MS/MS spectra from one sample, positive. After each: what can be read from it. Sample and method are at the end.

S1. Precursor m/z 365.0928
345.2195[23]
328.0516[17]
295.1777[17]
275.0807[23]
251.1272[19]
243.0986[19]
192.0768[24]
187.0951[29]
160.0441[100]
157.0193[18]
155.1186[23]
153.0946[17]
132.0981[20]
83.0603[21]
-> Low-mass fragments fit 155.1186 C8H15N2O+, 83.0603 C4H7N2+. Eluted at 2.4 min.

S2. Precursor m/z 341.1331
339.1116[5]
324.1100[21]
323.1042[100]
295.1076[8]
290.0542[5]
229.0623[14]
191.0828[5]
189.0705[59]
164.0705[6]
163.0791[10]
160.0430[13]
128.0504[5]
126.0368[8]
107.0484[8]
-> Ion formula probably C18H18N3O4+. The selected precursor is its M+1 isotope peak. Eluted at 0.9 min.

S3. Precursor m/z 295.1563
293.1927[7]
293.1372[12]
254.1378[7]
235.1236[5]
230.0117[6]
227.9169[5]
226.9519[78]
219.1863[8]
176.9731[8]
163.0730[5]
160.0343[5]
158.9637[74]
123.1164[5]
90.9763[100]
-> Likely inorganic or metal-containing ion. Eluted at 10.5 min.

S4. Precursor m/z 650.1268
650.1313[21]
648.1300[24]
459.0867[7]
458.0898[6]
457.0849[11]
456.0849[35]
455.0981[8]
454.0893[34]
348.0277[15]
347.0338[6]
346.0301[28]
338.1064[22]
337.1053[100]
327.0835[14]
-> Tentative formulas, best first: C33H25NNaO12+ (90% of fragment height). Eluted at 5.2 min.

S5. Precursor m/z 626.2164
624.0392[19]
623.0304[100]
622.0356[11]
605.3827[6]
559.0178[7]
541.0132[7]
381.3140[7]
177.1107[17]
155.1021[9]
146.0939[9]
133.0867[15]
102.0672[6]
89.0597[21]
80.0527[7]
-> Low-mass fragments fit 133.0867 C6H13O3+, 89.0597 C4H9O2+. Often a marker: 89.0597 (polyethylene glycol unit); isomers are possible. Eluted at 4.3 min.

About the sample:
Organism: Homo sapiens
Acquired on: impact
Extract: ethanol-water (9:1)
Method: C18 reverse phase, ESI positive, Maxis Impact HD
Material: feces
Clinical group: healthy
Time: day 18
Study: Malawi Legume Study
Repository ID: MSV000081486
